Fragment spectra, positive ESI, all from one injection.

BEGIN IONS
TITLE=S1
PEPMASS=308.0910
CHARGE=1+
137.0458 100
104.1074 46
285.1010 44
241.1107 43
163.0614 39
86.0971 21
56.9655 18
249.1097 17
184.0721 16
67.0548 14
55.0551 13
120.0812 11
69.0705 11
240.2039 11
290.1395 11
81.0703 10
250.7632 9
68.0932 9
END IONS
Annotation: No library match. No confident formula. Fragments with one fitting formula: 120.0812 C8H10N+, 104.1074 C5H14NO+, 86.0971 C5H12N+, 81.0703 C6H9+, 69.0705 C5H9+, 67.0548 C5H7+, 55.0551 C4H7+. Commonly read as 104.1074 (choline), though other structures fit. Elutes at 235 s.

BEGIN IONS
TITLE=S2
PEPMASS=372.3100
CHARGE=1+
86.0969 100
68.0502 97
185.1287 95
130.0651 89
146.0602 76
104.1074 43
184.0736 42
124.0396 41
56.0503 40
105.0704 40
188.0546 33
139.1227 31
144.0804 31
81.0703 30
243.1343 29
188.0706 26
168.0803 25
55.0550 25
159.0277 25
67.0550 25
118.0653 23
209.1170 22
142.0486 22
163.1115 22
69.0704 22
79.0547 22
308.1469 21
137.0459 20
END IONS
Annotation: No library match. No confident formula. Fragments with one fitting formula: 118.0653 C8H8N+, 105.0704 C8H9+, 104.1074 C5H14NO+, 86.0969 C5H12N+, 81.0703 C6H9+, 79.0547 C6H7+, 69.0704 C5H9+, 68.0502 C4H6N+, 67.0550 C5H7+, 56.0503 C3H6N+, 55.0550 C4H7+. Commonly read as 104.1074 (choline), though other structures fit. Elutes at 237 s.

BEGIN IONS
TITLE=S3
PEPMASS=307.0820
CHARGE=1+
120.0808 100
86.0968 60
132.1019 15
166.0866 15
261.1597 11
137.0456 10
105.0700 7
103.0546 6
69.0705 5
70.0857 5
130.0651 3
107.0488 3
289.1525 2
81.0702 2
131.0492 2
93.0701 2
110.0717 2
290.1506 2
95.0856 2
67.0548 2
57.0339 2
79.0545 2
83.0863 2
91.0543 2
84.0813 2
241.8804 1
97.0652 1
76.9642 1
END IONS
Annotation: Ion formula probably C16H11N4O3+. The call may need more than this one scan. Elutes at 231 s.

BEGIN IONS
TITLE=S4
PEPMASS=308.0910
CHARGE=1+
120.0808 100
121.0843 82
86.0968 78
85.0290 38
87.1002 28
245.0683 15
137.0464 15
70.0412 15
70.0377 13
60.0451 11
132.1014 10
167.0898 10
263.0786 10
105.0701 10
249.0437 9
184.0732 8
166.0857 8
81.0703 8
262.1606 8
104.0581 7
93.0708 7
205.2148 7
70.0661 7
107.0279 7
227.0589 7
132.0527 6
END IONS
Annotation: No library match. Candidate ion formulas, none certain: C10H18N3O6S+ 0.09. Fragments with one fitting formula: 120.0808 C8H10N+, 105.0701 C8H9+, 93.0708 C7H9+, 86.0968 C5H12N+, 85.0290 C4H5O2+, 81.0703 C6H9+, 70.0661 C4H8N+, 60.0451 C2H6NO+. Commonly read as 120.0808 (phenylalanine immonium), though other structures fit. Elutes at 230 s.

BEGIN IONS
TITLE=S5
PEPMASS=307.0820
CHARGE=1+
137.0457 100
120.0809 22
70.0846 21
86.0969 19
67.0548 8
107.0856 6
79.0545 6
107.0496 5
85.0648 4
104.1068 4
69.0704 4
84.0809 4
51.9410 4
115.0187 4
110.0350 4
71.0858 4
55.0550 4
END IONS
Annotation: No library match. No confident formula. Fragments with one fitting formula: 120.0809 C8H10N+, 86.0969 C5H12N+, 79.0545 C6H7+, 67.0548 C5H7+. Commonly read as 120.0809 (phenylalanine immonium), 86.0969 (leucine or isoleucine immonium), though other structures fit. Elutes at 235 s.

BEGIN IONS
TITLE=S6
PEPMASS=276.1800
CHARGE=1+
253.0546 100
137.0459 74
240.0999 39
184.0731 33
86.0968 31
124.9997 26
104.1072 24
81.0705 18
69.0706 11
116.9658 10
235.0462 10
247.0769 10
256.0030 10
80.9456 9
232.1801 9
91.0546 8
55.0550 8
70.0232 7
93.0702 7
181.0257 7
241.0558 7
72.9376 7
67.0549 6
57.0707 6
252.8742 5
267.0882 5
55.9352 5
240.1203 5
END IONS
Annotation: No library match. No confident formula. Fragments with one fitting formula: 104.1072 C5H14NO+, 93.0702 C7H9+, 91.0546 C7H7+, 86.0968 C5H12N+, 81.0705 C6H9+, 69.0706 C5H9+, 67.0549 C5H7+, 57.0707 C4H9+, 55.0550 C4H7+. Commonly read as 104.1072 (choline), though other structures fit. Elutes at 233 s.

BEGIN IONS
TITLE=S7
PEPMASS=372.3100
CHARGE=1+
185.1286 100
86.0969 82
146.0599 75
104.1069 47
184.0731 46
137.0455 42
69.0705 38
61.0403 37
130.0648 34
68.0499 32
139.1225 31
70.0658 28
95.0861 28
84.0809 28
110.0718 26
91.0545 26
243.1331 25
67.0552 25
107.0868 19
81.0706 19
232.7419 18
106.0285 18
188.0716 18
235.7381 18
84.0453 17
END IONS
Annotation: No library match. No confident formula. Fragments with one fitting formula: 107.0868 C8H11+, 104.1069 C5H14NO+, 95.0861 C7H11+, 91.0545 C7H7+, 86.0969 C5H12N+, 84.0809 C5H10N+, 84.0453 C4H6NO+, 81.0706 C6H9+, 70.0658 C4H8N+, 69.0705 C5H9+, 68.0499 C4H6N+, 67.0552 C5H7+. Commonly read as 104.1069 (choline), 91.0545 (benzyl or tropylium), 84.0809 (lysine or pipecolate immonium), though other structures fit. Elutes at 235 s.

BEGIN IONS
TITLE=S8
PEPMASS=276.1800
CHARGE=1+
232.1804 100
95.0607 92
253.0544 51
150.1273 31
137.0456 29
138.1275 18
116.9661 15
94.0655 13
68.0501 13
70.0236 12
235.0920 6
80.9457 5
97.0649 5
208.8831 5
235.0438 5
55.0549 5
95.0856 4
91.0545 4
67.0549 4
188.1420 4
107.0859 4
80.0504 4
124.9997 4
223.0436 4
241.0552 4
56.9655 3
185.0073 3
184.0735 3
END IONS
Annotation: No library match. No confident formula. Fragments with one fitting formula: 95.0607 C5H7N2+, 94.0655 C6H8N+, 68.0501 C4H6N+. Elutes at 234 s.

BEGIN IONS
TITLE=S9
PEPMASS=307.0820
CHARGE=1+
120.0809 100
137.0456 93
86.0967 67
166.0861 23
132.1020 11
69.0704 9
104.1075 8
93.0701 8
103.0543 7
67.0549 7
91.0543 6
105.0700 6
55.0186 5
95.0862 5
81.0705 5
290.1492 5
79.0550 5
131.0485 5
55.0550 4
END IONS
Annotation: Ion formula probably C16H11N4O3+. The call may need more than this one scan. Elutes at 232 s.

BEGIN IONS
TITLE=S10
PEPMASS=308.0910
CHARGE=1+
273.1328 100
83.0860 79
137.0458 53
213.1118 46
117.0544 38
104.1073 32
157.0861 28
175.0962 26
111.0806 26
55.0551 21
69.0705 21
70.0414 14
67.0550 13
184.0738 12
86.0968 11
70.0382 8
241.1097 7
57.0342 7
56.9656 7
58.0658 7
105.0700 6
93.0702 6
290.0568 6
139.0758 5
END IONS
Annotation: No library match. No confident formula. Fragments with one fitting formula: 117.0544 C5H9O3+, 105.0700 C8H9+, 104.1073 C5H14NO+, 93.0702 C7H9+, 86.0968 C5H12N+, 83.0860 C6H11+, 69.0705 C5H9+, 67.0550 C5H7+, 58.0658 C3H8N+, 57.0342 C3H5O+, 55.0551 C4H7+. Commonly read as 104.1073 (choline), though other structures fit. Elutes at 236 s.

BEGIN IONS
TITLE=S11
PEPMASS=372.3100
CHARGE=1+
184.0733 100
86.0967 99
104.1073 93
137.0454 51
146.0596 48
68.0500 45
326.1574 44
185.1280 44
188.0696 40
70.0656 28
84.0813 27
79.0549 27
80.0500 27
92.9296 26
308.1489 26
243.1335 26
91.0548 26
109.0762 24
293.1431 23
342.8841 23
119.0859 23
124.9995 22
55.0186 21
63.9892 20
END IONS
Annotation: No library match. No confident formula. Fragments with one fitting formula: 119.0859 C9H11+, 109.0762 C6H9N2+, 104.1073 C5H14NO+, 91.0548 C7H7+, 86.0967 C5H12N+, 84.0813 C5H10N+, 80.0500 C5H6N+, 79.0549 C6H7+, 70.0656 C4H8N+, 68.0500 C4H6N+, 55.0186 C3H3O+. Commonly read as 104.1073 (choline), 91.0548 (benzyl or tropylium), 84.0813 (lysine or pipecolate immonium), though other structures fit. Elutes at 233 s.

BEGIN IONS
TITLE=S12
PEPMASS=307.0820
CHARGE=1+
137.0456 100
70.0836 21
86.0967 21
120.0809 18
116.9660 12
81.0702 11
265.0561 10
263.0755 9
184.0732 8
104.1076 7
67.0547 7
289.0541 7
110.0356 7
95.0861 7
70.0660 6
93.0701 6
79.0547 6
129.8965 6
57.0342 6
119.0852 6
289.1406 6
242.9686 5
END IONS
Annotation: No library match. No confident formula. Fragments with one fitting formula: 120.0809 C8H10N+, 104.1076 C5H14NO+, 95.0861 C7H11+, 93.0701 C7H9+, 86.0967 C5H12N+, 81.0702 C6H9+, 79.0547 C6H7+, 70.0660 C4H8N+, 67.0547 C5H7+, 57.0342 C3H5O+. Commonly read as 120.0809 (phenylalanine immonium), though other structures fit. Elutes at 236 s.

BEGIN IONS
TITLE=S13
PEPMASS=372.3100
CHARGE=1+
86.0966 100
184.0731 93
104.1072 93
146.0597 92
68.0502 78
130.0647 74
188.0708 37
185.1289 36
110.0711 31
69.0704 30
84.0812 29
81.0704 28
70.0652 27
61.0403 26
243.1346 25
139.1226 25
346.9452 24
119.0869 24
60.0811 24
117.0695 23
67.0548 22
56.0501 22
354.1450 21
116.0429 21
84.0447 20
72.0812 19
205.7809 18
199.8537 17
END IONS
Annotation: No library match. No confident formula. Fragments with one fitting formula: 119.0869 C9H11+, 104.1072 C5H14NO+, 86.0966 C5H12N+, 84.0812 C5H10N+, 84.0447 C4H6NO+, 81.0704 C6H9+, 72.0812 C4H10N+, 70.0652 C4H8N+, 69.0704 C5H9+, 68.0502 C4H6N+, 67.0548 C5H7+, 60.0811 C3H10N+, 56.0501 C3H6N+. Commonly read as 104.1072 (choline), 84.0812 (lysine or pipecolate immonium), 84.0447 (glutamate or glutamine fragment), though other structures fit. Elutes at 234 s.

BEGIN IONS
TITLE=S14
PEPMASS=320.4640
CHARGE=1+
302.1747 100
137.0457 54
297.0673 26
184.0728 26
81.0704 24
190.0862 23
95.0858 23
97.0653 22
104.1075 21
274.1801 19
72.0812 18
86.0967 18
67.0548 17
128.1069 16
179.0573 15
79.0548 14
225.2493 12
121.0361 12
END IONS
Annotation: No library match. No confident formula. Fragments with one fitting formula: 104.1075 C5H14NO+, 95.0858 C7H11+, 86.0967 C5H12N+, 81.0704 C6H9+, 79.0548 C6H7+, 72.0812 C4H10N+, 67.0548 C5H7+. Commonly read as 104.1075 (choline), though other structures fit. Elutes at 233 s.

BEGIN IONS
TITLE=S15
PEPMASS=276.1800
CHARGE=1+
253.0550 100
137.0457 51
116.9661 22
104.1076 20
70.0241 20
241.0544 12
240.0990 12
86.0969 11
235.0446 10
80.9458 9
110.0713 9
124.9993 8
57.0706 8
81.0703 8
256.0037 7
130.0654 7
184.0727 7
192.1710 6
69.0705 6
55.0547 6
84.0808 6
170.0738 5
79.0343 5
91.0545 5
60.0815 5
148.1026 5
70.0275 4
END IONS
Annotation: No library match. No confident formula. Fragments with one fitting formula: 130.0654 C9H8N+, 104.1076 C5H14NO+, 91.0545 C7H7+, 86.0969 C5H12N+, 84.0808 C5H10N+, 81.0703 C6H9+, 69.0705 C5H9+, 60.0815 C3H10N+, 57.0706 C4H9+, 55.0547 C4H7+. Commonly read as 104.1076 (choline), though other structures fit. Elutes at 232 s.

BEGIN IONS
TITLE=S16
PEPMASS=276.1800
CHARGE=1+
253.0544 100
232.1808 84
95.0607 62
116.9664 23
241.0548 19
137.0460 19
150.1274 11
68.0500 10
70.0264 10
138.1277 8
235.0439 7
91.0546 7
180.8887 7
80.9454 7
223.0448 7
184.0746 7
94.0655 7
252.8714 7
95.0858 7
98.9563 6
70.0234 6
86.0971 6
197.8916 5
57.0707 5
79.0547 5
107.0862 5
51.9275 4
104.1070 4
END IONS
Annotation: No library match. No confident formula. Fragments with one fitting formula: 95.0858 C7H11+, 95.0607 C5H7N2+, 94.0655 C6H8N+, 91.0546 C7H7+, 86.0971 C5H12N+, 68.0500 C4H6N+, 57.0707 C4H9+. Elutes at 236 s.

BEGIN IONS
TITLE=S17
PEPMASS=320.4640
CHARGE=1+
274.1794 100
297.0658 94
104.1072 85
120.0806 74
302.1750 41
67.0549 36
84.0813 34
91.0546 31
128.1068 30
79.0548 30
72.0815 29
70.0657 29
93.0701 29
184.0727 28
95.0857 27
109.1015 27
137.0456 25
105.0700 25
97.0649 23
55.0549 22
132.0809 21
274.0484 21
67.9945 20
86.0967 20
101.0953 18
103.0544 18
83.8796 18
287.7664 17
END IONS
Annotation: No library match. No confident formula. Fragments with one fitting formula: 109.1015 C8H13+, 105.0700 C8H9+, 104.1072 C5H14NO+, 103.0544 C8H7+, 95.0857 C7H11+, 93.0701 C7H9+, 91.0546 C7H7+, 86.0967 C5H12N+, 84.0813 C5H10N+, 79.0548 C6H7+, 72.0815 C4H10N+, 70.0657 C4H8N+, 67.0549 C5H7+, 55.0549 C4H7+. Commonly read as 104.1072 (choline), 91.0546 (benzyl or tropylium), 84.0813 (lysine or pipecolate immonium), though other structures fit. Elutes at 232 s.

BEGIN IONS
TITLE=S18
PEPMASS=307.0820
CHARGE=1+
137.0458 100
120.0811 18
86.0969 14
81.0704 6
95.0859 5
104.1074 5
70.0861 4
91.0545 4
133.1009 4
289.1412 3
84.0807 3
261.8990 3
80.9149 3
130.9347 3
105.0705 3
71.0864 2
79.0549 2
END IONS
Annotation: Ion formula probably C16H11N4O3+. The call may need more than this one scan. Elutes at 234 s.
Peak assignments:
m/z 137.0458 C5H5N4O+ (C11H6O2 lost)

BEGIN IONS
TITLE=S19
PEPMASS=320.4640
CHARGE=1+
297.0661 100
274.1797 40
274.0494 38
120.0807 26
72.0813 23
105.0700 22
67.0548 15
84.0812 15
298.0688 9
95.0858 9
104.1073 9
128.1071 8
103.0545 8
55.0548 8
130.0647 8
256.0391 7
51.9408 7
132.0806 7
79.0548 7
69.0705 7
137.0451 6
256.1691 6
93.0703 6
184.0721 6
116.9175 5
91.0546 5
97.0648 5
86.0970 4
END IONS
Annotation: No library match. No confident formula. Fragments with one fitting formula: 105.0700 C8H9+, 104.1073 C5H14NO+, 103.0545 C8H7+, 95.0858 C7H11+, 93.0703 C7H9+, 84.0812 C5H10N+, 79.0548 C6H7+, 72.0813 C4H10N+, 69.0705 C5H9+, 67.0548 C5H7+, 55.0548 C4H7+. Commonly read as 84.0812 (lysine or pipecolate immonium), though other structures fit. Elutes at 230 s.

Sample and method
Sample origin: Papio
Mass spectrometer: Q Exactive
Preparation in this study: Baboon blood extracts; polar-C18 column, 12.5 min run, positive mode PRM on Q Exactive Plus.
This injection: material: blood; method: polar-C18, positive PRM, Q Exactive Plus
Project: Massive UTEP BB Pos PRM 04192019
Repository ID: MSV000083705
